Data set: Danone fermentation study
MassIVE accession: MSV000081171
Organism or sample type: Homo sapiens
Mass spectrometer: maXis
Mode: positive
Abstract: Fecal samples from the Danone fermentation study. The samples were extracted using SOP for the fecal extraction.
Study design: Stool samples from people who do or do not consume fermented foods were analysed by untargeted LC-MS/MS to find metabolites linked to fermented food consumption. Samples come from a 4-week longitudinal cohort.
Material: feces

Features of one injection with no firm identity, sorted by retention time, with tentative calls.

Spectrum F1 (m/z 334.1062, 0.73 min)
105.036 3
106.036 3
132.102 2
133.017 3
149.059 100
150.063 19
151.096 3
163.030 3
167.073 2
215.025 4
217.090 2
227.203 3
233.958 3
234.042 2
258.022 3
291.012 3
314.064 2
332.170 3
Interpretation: Ranked ion formulas (unconfirmed): C12H20N3O6S+ (score 0.09, explains 63%).

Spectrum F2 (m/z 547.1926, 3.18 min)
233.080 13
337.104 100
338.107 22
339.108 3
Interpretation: Ranked ion formulas (unconfirmed): C26H31N2O11+ (score 0.21, explains 100%).

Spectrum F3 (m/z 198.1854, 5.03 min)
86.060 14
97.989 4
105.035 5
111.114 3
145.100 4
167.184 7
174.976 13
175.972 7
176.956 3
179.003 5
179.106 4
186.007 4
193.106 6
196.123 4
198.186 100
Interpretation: Likely formula C12H23NO ([M+H]+, ion C12H24NO+).
